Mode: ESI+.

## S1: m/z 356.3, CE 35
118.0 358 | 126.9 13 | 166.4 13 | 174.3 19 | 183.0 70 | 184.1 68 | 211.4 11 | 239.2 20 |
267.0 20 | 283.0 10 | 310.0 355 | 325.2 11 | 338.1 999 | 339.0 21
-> Tentative composition C21H42NO3+. This spectrum alone may not be enough to confirm it. It comes off at 6176 s.

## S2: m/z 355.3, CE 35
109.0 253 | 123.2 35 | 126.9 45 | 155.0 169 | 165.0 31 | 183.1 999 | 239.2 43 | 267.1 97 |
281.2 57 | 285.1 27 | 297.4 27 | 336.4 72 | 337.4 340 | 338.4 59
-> Tentative composition C21H39O4+. This spectrum alone may not be enough to confirm it. It comes off at 6180 s.

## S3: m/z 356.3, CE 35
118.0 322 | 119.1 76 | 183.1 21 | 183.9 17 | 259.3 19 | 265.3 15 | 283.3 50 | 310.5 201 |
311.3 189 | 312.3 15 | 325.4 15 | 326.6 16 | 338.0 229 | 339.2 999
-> Tentative composition C21H42NO3+. This spectrum alone may not be enough to confirm it. It comes off at 6182 s.

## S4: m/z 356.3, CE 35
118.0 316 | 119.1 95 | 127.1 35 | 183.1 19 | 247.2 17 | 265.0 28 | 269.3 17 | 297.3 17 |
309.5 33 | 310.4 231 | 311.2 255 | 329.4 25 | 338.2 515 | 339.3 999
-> Tentative composition C21H42NO3+. This spectrum alone may not be enough to confirm it. It comes off at 6188 s.

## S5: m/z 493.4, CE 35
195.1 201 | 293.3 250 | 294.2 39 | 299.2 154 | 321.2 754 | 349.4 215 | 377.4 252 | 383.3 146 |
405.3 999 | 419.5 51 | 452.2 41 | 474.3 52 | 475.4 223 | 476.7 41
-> Tentative composition C27H50NaO6+. This spectrum alone may not be enough to confirm it. It comes off at 6189 s.

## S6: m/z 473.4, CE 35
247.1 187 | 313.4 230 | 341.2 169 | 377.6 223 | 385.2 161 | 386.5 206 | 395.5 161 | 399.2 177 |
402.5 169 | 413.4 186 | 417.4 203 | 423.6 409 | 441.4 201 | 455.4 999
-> Tentative composition C27H53O6+. This spectrum alone may not be enough to confirm it. It comes off at 6204 s.

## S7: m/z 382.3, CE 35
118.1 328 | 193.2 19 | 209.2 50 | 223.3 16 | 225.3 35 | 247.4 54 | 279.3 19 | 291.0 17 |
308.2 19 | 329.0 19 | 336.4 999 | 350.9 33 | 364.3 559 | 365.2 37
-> Tentative composition C23H44NO3+. This spectrum alone may not be enough to confirm it. It comes off at 6210 s.

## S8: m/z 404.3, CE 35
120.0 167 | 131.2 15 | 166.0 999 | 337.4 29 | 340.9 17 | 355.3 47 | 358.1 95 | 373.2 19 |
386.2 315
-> Tentative composition C25H42NO3+. This spectrum alone may not be enough to confirm it. It comes off at 6212 s.

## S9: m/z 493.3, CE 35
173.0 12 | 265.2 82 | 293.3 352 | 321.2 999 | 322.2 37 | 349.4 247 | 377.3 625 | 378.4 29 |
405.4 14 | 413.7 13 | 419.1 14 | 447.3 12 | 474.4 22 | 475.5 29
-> Tentative composition C27H50NaO6+. This spectrum alone may not be enough to confirm it. It comes off at 6213 s.

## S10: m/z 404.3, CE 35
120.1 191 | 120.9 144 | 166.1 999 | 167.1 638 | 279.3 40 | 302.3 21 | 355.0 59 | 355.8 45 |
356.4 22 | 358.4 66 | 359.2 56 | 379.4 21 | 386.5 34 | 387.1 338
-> Tentative composition C25H42NO3+. This spectrum alone may not be enough to confirm it. It comes off at 6219 s.

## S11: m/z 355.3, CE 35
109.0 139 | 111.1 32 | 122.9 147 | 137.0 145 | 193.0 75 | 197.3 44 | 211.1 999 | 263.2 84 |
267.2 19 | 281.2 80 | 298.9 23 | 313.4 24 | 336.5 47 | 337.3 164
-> Tentative composition C21H39O4+. This spectrum alone may not be enough to confirm it. It comes off at 6223 s.

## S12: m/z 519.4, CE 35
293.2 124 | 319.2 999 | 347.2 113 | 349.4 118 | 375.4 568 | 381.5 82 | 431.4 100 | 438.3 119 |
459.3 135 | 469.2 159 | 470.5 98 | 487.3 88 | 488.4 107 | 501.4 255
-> Tentative composition C29H52NaO6+. This spectrum alone may not be enough to confirm it. The spectrum may be mixed. It comes off at 6232 s.

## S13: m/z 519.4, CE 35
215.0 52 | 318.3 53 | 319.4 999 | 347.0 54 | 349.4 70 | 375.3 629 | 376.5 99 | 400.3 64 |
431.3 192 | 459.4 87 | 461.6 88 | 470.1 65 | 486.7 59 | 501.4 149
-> Tentative composition C29H52NaO6+. This spectrum alone may not be enough to confirm it. It comes off at 6234 s.

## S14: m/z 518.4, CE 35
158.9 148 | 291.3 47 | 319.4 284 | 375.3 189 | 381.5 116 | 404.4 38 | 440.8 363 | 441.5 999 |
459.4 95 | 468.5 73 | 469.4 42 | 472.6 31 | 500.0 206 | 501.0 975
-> Tentative composition C27H52NO8+. This spectrum alone may not be enough to confirm it. The spectrum may be mixed. It comes off at 6260 s.

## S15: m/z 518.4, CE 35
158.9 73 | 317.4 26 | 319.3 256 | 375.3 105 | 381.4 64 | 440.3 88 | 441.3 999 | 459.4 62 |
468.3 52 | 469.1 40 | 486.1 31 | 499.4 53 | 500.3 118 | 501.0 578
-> Tentative composition C27H52NO8+. This spectrum alone may not be enough to confirm it. Estimated probability 0.81. The spectrum may be mixed. It comes off at 6262 s.

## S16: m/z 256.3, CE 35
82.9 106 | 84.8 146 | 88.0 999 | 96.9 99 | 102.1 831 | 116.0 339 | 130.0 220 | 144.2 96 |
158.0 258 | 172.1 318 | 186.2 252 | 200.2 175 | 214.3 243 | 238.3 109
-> Tentative composition C16H34NO+. This spectrum alone may not be enough to confirm it. It comes off at 6272 s.

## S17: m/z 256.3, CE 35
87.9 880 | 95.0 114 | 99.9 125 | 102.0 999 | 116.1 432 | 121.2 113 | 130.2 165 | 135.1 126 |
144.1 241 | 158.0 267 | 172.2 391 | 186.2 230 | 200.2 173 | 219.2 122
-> Tentative composition C16H34NO+. This spectrum alone may not be enough to confirm it. It comes off at 6274 s.

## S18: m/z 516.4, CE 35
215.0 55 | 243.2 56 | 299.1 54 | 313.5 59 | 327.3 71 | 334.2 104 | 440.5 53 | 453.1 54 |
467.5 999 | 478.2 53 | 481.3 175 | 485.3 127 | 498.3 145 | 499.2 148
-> Tentative composition C29H58NO6+. This spectrum alone may not be enough to confirm it. The spectrum may be mixed. It comes off at 6276 s.

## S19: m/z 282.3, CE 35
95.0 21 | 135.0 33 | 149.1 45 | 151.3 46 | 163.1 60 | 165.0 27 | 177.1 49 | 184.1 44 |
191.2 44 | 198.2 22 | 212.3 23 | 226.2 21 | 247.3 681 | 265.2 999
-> Tentative composition C18H36NO+. A better scan would help confirm this. It comes off at 6289 s.

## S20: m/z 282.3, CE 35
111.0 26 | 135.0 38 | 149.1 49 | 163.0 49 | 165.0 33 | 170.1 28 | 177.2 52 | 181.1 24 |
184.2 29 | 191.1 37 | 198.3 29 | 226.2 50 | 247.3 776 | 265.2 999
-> Tentative composition C18H36NO+. A better scan would help confirm this. It comes off at 6290 s.

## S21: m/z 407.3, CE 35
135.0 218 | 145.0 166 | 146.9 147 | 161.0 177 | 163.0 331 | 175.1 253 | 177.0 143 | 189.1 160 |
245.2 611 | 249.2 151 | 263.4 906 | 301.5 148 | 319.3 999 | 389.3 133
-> Tentative composition C25H43O4+. This spectrum alone may not be enough to confirm it. It comes off at 6290 s.

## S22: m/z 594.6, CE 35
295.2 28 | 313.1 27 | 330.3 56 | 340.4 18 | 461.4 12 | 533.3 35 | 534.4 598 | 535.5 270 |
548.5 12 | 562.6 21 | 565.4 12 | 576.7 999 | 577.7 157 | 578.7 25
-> Reads as inorganic or metal-containing ion. A better scan would help confirm this. Estimated probability 0.78. It comes off at 6290 s.

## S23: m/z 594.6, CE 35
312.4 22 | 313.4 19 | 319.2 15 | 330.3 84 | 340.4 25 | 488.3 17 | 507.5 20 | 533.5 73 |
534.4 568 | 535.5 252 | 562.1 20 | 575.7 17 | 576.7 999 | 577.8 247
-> Reads as inorganic or metal-containing ion. A better scan would help confirm this. Estimated probability 0.78. It comes off at 6292 s.

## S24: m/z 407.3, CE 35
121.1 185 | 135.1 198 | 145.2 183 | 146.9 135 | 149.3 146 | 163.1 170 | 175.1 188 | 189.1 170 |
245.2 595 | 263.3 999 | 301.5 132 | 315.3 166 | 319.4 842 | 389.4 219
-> Tentative composition C25H43O4+. This spectrum alone may not be enough to confirm it. It comes off at 6292 s.

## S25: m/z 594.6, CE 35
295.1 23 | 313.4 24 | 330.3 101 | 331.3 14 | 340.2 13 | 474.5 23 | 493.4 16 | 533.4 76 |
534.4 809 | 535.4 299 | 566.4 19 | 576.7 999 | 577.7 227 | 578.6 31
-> Reads as inorganic or metal-containing ion. A better scan would help confirm this. Estimated probability 0.78. It comes off at 6293 s.

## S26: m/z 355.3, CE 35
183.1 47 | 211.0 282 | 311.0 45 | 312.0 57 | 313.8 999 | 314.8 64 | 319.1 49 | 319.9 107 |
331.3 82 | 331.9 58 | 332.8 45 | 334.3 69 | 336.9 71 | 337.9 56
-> Tentative composition C21H39O4+. This spectrum alone may not be enough to confirm it. It comes off at 6316 s.

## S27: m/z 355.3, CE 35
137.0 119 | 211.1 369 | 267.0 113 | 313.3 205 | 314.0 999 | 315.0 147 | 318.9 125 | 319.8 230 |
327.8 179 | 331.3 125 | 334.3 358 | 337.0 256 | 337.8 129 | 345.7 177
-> Tentative composition C21H39O4+. This spectrum alone may not be enough to confirm it. It comes off at 6320 s.

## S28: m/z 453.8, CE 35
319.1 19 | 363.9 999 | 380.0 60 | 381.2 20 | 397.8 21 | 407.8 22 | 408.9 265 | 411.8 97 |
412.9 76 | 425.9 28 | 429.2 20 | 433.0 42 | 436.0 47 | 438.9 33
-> Reads as inorganic or metal-containing ion. A better scan would help confirm this. Estimated probability 0.77. It comes off at 6322 s.

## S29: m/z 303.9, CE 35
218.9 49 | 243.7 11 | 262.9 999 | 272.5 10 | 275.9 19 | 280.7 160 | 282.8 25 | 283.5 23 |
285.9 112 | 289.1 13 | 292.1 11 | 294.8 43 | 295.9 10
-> Reads as inorganic or metal-containing ion. A better scan would help confirm this. Estimated probability 0.77. It comes off at 6323 s.

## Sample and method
Listed for the study as a whole: food metagenome, blank sample
Mass spectrometer: LTQ-FT (Thermo Fisher Scientific)
Sample: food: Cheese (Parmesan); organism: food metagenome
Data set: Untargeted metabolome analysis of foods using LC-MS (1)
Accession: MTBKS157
